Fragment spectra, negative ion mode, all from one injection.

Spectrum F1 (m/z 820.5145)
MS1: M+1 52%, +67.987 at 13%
(91.9716,7)
(91.9767,23)
(103.1353,5)
(131.1173,5)
(155.1737,6)
(255.2331,100) <C16H31O2->
(283.2433,51) <C21H31->
(327.2334,86)
(374.4345,6)
(401.9891,6)
(438.7509,6)
(510.2846,15)
(788.4922,8) <C44H71NO9P- loss of CH4O>
Which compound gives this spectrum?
Likely formula C45H76NO10P ([M-H]-, ion C45H75NO10P-). Likely class: Glycerophospholipids. Observed at 487 s. Energy setting: 27.5.

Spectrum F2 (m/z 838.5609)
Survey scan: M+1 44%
(78.0350,7) <C5H4N->
(91.9716,13)
(91.9781,23)
(97.0316,6)
(240.2659,7)
(259.2426,10) <C19H31->
(267.2335,44) <C17H31O2->
(303.2333,100) <C20H31O2->
(329.2526,9)
Best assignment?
Likely formula C45H80NO8P ([M+HCOO]-, ion C46H81NO10P-). Likely class: Glycerophospholipids. A better scan would help confirm this. Observed at 487 s. Energy setting: 27.5.

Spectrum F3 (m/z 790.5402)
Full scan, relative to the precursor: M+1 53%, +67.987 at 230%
(87.0741,41)
(87.9108,32)
(91.9777,66)
(107.0059,30)
(168.0437,56) <C4H11NO4P->
(190.9256,41)
(215.0137,45)
(234.0073,37)
(277.2178,48) <C18H29O2->
(279.2336,100) <C18H31O2->
(283.2440,39) <C21H31->
(303.2358,93) <C20H31O2->
(327.2348,97) <C22H31O2->
(418.2189,37)
(507.4309,39)
(612.2598,36)
Best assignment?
Probably PE 40:6, C45H78NO8P, as [M-H]-. Observed at 487 s. Energy setting: 27.5.

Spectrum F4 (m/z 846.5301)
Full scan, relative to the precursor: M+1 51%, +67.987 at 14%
(65.0496,6)
(91.9750,33)
(281.2489,100) <C18H33O2->
(283.2444,47) <C21H31->
(325.3157,8)
(327.2325,70)
(428.8218,9)
(536.3054,9) <C32H42NO6->
What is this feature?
Probably PC 38:8, C46H76NO8P, as [M+HCOO]-. Observed at 498 s. Energy setting: 27.5.

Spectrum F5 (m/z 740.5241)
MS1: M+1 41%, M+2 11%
(91.9725,7)
(91.9784,5)
(168.0439,6) <C4H11NO4P->
(255.2330,42) <C16H31O2->
(277.2174,100) <C18H29O2->
(279.2332,15) <C18H31O2->
(280.2379,13)
(281.2401,6)
(480.3108,4) <C23H47NO7P->
Best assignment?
Likely formula C41H76NO8P ([M-H]-, ion C41H75NO8P-). Likely class: Glycerophospholipids. Observed at 498 s. Energy setting: 27.5.
Ranked candidates for C41H76NO8P [M-H]-: CCC=CCC=CCC=CCCCCCCCC(=O)OCC(COP(=O)(O)OCCN(C)C)OC(=O)CCCCCCCCCCCCCCC: 0.19; CCC=CCC=CCC=CCCCCCCCC(=O)OC(COC(=O)CCCCCCCCCCCCCCC)COP(=O)(O)OCCN(C)C: 0.18; none of these: 0.63

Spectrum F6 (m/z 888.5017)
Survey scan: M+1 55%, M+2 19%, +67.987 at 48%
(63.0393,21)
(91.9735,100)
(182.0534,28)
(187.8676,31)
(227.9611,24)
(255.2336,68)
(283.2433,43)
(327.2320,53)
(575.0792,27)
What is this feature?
Ion formula probably C46H76NNaO12P-. This ion alone may not settle the call. Observed at 499 s. Energy setting: 27.5.

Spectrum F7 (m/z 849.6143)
(78.9594,18) <O3P->
(91.9717,35)
(91.9779,52)
(168.0440,53) <C4H11NO4P->
(255.2342,38) <C16H31O2->
(283.2435,32) <C21H31->
(313.3775,18)
(327.2338,33)
(436.2258,19) <C23H35NO5P->
(789.5847,100) <C47H82O7P- loss of CH4N2O>
What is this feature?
Tentatively the lipid SM 42:6;O2 (C47H85N2O6P, [M+HCOO]-). A better scan would help confirm this. Observed at 501 s. Energy setting: 27.5.

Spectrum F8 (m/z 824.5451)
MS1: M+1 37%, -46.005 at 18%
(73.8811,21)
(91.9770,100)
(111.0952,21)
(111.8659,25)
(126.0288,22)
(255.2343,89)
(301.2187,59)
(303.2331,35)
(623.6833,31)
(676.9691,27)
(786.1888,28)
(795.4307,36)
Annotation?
Ion formula probably C45H79NO10P-. Some main peaks are unassigned, so the spectrum may be mixed. Observed at 501 s. Energy setting: 27.5.

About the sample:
Organism: Mus musculus
Mass spectrometer: Thermo Q Exactive Orbitrap
Material: blood plasma
Medium: control diet
Treatment: vehicle
This injection: diet: ctrl
Dataset: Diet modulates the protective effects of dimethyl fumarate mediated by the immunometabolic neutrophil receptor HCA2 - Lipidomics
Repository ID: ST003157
